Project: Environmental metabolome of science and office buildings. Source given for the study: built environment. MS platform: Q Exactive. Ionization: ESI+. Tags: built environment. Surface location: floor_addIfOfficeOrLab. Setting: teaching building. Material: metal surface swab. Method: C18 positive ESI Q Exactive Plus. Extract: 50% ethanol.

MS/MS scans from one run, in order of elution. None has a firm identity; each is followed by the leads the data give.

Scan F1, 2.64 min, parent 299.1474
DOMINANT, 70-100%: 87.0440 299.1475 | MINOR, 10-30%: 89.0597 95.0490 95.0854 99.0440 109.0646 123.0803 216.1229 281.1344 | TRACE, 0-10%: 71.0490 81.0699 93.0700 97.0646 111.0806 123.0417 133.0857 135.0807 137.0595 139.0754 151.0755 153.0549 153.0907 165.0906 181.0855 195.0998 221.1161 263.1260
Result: Low-mass fragments fit 153.0549 C8H9O3+, 151.0755 C9H11O2+, 139.0754 C8H11O2+, 135.0807 C9H11O+, 133.0857 C6H13O3+, 123.0803 C8H11O+, 111.0806 C7H11O+, 109.0646 C7H9O+, 99.0440 C5H7O2+, 97.0646 C6H9O+, 95.0854 C7H11+, 95.0490 C6H7O+, 93.0700 C7H9+, 89.0597 C4H9O2+, 87.0440 C4H7O2+, 81.0699 C6H9+, 71.0490 C4H7O+. Often a marker: 89.0597 (polyethylene glycol unit); isomers are possible. Ranked ion formulas (unconfirmed): C14H20N4NaO2+ (94% of fragment height). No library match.

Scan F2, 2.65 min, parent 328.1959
DOMINANT, 70-100%: 89.0596 [C4H9O2+ from *CCOCCO] | MAJOR, 30-70%: 133.0858 [C6H13O3+ from *CCOCCOCCO] | MINOR, 10-30%: 73.0284 [C3H5O2+] 117.0546 [C5H9O3+] 177.1119 [C8H17O4+ from *CCOCCOCCOCCO] 211.0753 283.1747 [C12H27O7+ loss of CH3NO] | TRACE, 0-10%: 59.0494 [C3H7O+] 87.0440 [C4H7O2+] 90.0629 99.0442 [C5H7O2+] 103.0753 [C5H11O2+] 109.0649 [C7H9O+] 118.0862 123.0804 [C8H11O+] 125.0960 [C8H13O+] 134.0892 137.0961 [C9H13O+] 167.0705 [C9H11O3+] 269.1361 309.1660 311.1263 311.1700 [C13H27O8+ loss of NH3]
Result: [M+NH4]+ of C13H26O8, probably O=COCCOCCOCCOCCOCCOCCO. Class: Carboxylic acids and derivatives.
Possible structures for C13H26O8 [M+NH4]+ (probability): O=COCCOCCOCCOCCOCCOCCO, p=0.71; something else, p=0.29

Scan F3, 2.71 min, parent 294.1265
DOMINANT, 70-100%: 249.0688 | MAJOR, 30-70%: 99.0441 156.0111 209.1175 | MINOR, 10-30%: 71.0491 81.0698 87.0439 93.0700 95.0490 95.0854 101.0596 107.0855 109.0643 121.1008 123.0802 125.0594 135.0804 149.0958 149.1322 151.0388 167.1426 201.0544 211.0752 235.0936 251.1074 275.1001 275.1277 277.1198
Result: Precursor loses C2H7N to 249.0688. Low-mass fragments fit 167.1426 C11H19O+, 149.1322 C11H17+, 149.0958 C10H13O+, 135.0804 C9H11O+, 125.0594 C7H9O2+, 123.0802 C8H11O+, 121.1008 C9H13+, 109.0643 C7H9O+, 107.0855 C8H11+, 101.0596 C5H9O2+, 99.0441 C5H7O2+, 95.0854 C7H11+, 95.0490 C6H7O+, 93.0700 C7H9+, 87.0439 C4H7O2+, 81.0698 C6H9+, 71.0491 C4H7O+. No formula scored well. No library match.

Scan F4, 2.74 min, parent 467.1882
DOMINANT, 70-100%: 467.1880 [C21H32NaO10+ precursor] | TRACE, 0-10%: 287.1243 [C15H20NaO4+] 449.1771 [C21H30NaO9+ loss of H2O]
Result: Likely formula C21H32O10 ([M+Na]+, ion C21H32NaO10+).

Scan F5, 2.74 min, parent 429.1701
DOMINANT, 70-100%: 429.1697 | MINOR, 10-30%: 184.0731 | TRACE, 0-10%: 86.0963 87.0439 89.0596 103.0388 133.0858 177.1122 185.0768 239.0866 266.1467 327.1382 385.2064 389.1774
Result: Low-mass fragments fit 133.0858 C6H13O3+, 103.0388 C4H7O3+, 89.0596 C4H9O2+, 87.0439 C4H7O2+, 86.0963 C5H12N+. No formula scored well. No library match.

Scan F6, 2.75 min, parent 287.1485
DOMINANT, 70-100%: 113.0596 [C6H9O2+] | MINOR, 10-30%: 163.0751 167.0701 [C9H11O3+] 195.1014 [C11H15O3+ loss of C3H8O3] 209.1290 213.1117 [C11H17O4+ loss of C3H6O2] | TRACE, 0-10%: 69.0335 [C4H5O+] 70.0651 107.0491 [C7H7O+] 135.0805 [C9H11O+] 149.0958 [C10H13O+] 184.1325 198.1483 199.1327 [C11H19O3+ loss of C3H4O3] 216.1587 227.1389 240.1710 287.1480 [C14H23O6+ precursor]
Result: Likely formula C14H22O6 ([M+H]+, ion C14H23O6+). A better scan would help confirm this.
Possible structures for C14H22O6 [M+H]+ (probability): C=C(C)C(=O)OCCOCCOCCOC(=O)C(=C)C, p=0.38; something else, p=0.62

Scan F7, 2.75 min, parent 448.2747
DOMINANT, 70-100%: 87.0440 [C4H7O2+] | MINOR, 10-30%: 89.0596 [C4H9O2+] 113.0595 [C6H9O2+] 131.0702 [C6H11O3+] 133.0857 [C6H13O3+] | TRACE, 0-10%: 73.0284 [C3H5O2+] 95.0490 [C6H7O+] 175.0965 [C8H15O4+] 219.1225 [C10H19O5+] 395.2278 [C18H35O9+ loss of 2 H2O + NH3]
Result: Ion formula probably C18H42NO11+.

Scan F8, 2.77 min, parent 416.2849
DOMINANT, 70-100%: 89.0596 [C4H9O2+] 103.0389 [C4H7O3+] | MAJOR, 30-70%: 133.0858 [C6H13O3+] | MINOR, 10-30%: 87.0440 [C4H7O2+] 147.0650 [C6H11O4+] 177.1119 [C8H17O4+] 371.2271 [C16H35O9+ loss of C2H7N] | TRACE, 0-10%: 59.0494 [C3H7O+] 90.0628 103.0752 [C5H11O2+] 107.0702 [C4H11O3+] 131.0701 [C6H11O3+] 191.0913 [C8H15O5+] 235.1175 353.1799 416.2844 [C18H42NO9+ precursor]
Result: Likely formula C18H38O9 ([M+NH4]+, ion C18H42NO9+). Class: Organooxygen compounds.

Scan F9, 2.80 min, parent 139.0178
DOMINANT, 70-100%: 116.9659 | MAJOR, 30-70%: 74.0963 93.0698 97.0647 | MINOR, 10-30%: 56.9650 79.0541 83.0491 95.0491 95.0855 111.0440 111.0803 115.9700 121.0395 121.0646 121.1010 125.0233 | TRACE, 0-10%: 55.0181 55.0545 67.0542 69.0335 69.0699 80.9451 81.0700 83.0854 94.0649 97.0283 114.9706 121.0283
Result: Low-mass fragments fit 55.0545 C4H7+. No formula scored well. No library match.

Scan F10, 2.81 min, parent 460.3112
DOMINANT, 70-100%: 89.0596 [C4H9O2+] 133.0858 [C6H13O3+] | MAJOR, 30-70%: 177.1119 [C8H17O4+] 415.2532 [C18H39O10+ loss of C2H7N] | MINOR, 10-30%: 460.3111 [C20H46NO10+ precursor] | TRACE, 0-10%: 87.0440 [C4H7O2+] 221.1381 [C10H21O5+] 327.2007 [C14H31O8+] 416.2566
Result: [M+NH4]+ of C20H42O10; best candidate, uncertain: PEG-10EO, CCOCCOCCOCCOCCOCCOCCOCCOCCOCCO.
Possible structures for C20H42O10 [M+NH4]+ (probability): PEG-10EO, CCOCCOCCOCCOCCOCCOCCOCCOCCOCCO, p=0.55; something else, p=0.45

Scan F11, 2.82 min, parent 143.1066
DOMINANT, 70-100%: 120.0235 | MAJOR, 30-70%: 71.0491 [C4H7O+ loss of C4H8O] 85.0647 [C5H9O+ loss of C3H6O] 125.0231 125.0959 [C8H13O+ loss of H2O] | MINOR, 10-30%: 55.0545 [C4H7+ loss of C4H8O2] 69.0335 [C4H5O+ loss of C4H10O] 83.0490 [C5H7O+ loss of C3H8O] 83.0854 [C6H11+ loss of C2H4O2] 97.0075 97.0647 [C6H9O+ loss of C2H6O] 97.1011 [C7H13+ loss of CH2O2] 98.0600 107.0854 [C8H11+ loss of 2 H2O] 143.1065 [C8H15O2+ precursor] | TRACE, 0-10%: 57.0702 [C4H9+ loss of C4H6O2] 69.0699 [C5H9+ loss of C3H6O2] 73.0648 [C4H9O+ loss of C4H6O] 79.0542 [C6H7+ loss of C2H8O2] 81.0698 [C6H9+ loss of C2H6O2] 84.0441 85.0284 [C4H5O2+ loss of C4H10] 97.0283 125.0597 126.0550
Result: Ion formula C8H15O2+; adduct and structure open.

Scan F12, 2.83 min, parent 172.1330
DOMINANT, 70-100%: 150.0140 154.1224 [C9H16NO+ loss of H2O] | MAJOR, 30-70%: 109.1011 [C8H13+ loss of CH5NO2] 148.9768 172.1330 [C9H18NO2+ precursor] | MINOR, 10-30%: 56.0497 [C3H6N+] 67.0543 [C5H7+] 69.0699 [C5H9+] 72.0443 [C3H6NO+] 89.0708 95.0854 [C7H11+ loss of C2H7NO2] 122.0191 131.0490 137.0959 [C9H13O+ loss of H2O + NH3] | TRACE, 0-10%: 55.0545 [C4H7+] 71.0491 [C4H7O+] 81.0698 [C6H9+ loss of C3H9NO2] 83.0854 [C6H11+ loss of C3H7NO2] 93.0697 [C7H9+ loss of C2H9NO2] 119.0853 [C9H11+ loss of 2 H2O + NH3] 125.0960 [C8H13O+ loss of CH5NO] 130.9662 131.0853 132.0034 136.1120 [C9H14N+ loss of 2 H2O] 137.0597 143.1066 [C8H15O2+ loss of CH3N] 155.1258
Result: Likely formula C9H17NO2 ([M+H]+, ion C9H18NO2+).

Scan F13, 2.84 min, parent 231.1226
DOMINANT, 70-100%: 83.0854 [C6H11+] 175.0963 [C8H15O4+ loss of C3H4O] 184.1695 | MAJOR, 30-70%: 111.0803 [C7H11O+] 213.1117 [C11H17O4+ loss of H2O] 231.1214 [C11H19O5+ precursor] | MINOR, 10-30%: 55.0545 [C4H7+] 57.0338 [C3H5O+] 69.0699 [C5H9+] 121.1011 [C9H13+] 129.0908 [C7H13O2+] 157.0858 [C8H13O3+ loss of C3H6O2] 185.1729 | TRACE, 0-10%: 72.0807 93.0698 [C7H9+] 95.0854 [C7H11+] 107.0855 [C8H11+] 121.0645 [C8H9O+] 131.0854 [C10H11+] 139.0752 [C8H11O2+ loss of C3H8O3] 149.0959 [C10H13O+ loss of CH6O4] 153.0181 166.1590 167.1066 [C10H15O2+ loss of CH2O2 + H2O] 171.1162 173.0960 189.0902 214.1438
Result: Likely formula C11H18O5 ([M+H]+, ion C11H19O5+).
Possible structures for C11H18O5 [M+H]+ (probability): 8-(oxiran-2-ylmethoxy)-8-oxooctanoic acid, O=C(O)CCCCCCC(=O)OCC1CO1, p=0.23; something else, p=0.77

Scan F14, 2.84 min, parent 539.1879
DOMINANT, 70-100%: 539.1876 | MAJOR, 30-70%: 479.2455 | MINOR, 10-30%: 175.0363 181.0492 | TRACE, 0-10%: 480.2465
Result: Likely formula C27H32O10 ([M+Na]+, ion C27H32NaO10+).

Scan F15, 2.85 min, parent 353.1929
DOMINANT, 70-100%: 353.1935 [C17H30NaO6+ precursor] | TRACE, 0-10%: 69.0336 [C4H5O+] 85.0650 [C5H9O+] 87.0441 [C4H7O2+] 89.0597 [C4H9O2+] 95.0490 [C6H7O+] 95.0854 [C7H11+] 97.0649 [C6H9O+] 99.0438 [C5H7O2+] 107.0489 [C7H7O+] 109.0649 [C7H9O+] 121.0650 [C8H9O+] 123.0441 [C7H7O2+] 123.0803 [C8H11O+] 125.0600 [C7H9O2+] 133.0860 [C6H13O3+] 137.0598 [C8H9O2+] 165.0911 [C10H13O2+] 184.0567 250.0782 335.1470 335.1837 [C17H28NaO5+ loss of H2O]
Result: Ion formula probably C17H30NaO6+.

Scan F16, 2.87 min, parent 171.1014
DOMINANT, 70-100%: 143.1065 [C8H15O2+ loss of CO] | MAJOR, 30-70%: 89.0708 107.0854 [C8H11+ loss of CH2O2 + H2O] 125.0959 [C8H13O+ loss of CH2O2] 148.0183 148.9768 153.0908 [C9H13O2+ loss of H2O] 171.1006 [C9H15O3+ precursor] | MINOR, 10-30%: 55.0545 [C4H7+] 71.0491 [C4H7O+] 72.0443 81.0698 [C6H9+ loss of C3H6O3] 83.0854 [C6H11+ loss of C3H4O3] 93.0697 [C7H9+ loss of C2H6O3] 97.0075 97.1011 [C7H13+ loss of C2H2O3] 109.1011 [C8H13+ loss of CH2O3] 111.0439 [C6H7O2+ loss of C3H8O] 120.0234 130.0078 154.1223 | TRACE, 0-10%: 67.0543 [C5H7+] 85.0647 [C5H9O+ loss of C4H6O2] 99.0440 [C5H7O2+ loss of C4H8O] 111.0803 [C7H11O+ loss of C2H4O2] 130.0497 130.9661 135.0802 [C9H11O+ loss of 2 H2O]
Result: Likely formula C9H14O3 ([M+H]+, ion C9H15O3+).

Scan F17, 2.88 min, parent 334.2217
DOMINANT, 70-100%: 215.1276 [C11H19O4+] | MAJOR, 30-70%: 334.2237 [C16H32NO6+ precursor] | TRACE, 0-10%: 125.0960 [C8H13O+] 216.1309
Result: Ion formula probably C16H32NO6+. A better scan would help confirm this.

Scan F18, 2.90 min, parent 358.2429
DOMINANT, 70-100%: 59.0494 [C3H7O+] 89.0596 [C4H9O2+] 103.0753 [C5H11O2+ from *CCOCCOC] | MAJOR, 30-70%: 133.0858 [C6H13O3+] 147.1014 [C7H15O3+ from *CCOCCOCCOC] 341.2166 [C15H33O8+ loss of NH3] | MINOR, 10-30%: 177.1121 [C8H17O4+] | TRACE, 0-10%: 86.0963 87.0440 [C4H7O2+] 123.0441 [C7H7O2+]
Result: [M+NH4]+ of C15H32O8, probably COCCOCCOCCOCCOCCOCCOCCO. Class: Organooxygen compounds.
Possible structures for C15H32O8 [M+NH4]+ (probability): COCCOCCOCCOCCOCCOCCOCCO, p=0.74; something else, p=0.26

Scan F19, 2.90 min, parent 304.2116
DOMINANT, 70-100%: 215.1275 [C11H19O4+ loss of C4H11NO] | MAJOR, 30-70%: 113.0596 [C6H9O2+] 304.2117 [C15H30NO5+ precursor] | TRACE, 0-10%: 137.0596 [C8H9O2+] 139.0388 [C7H7O3+] 216.1308
Result: Ion formula probably C15H30NO5+. A better scan would help confirm this.
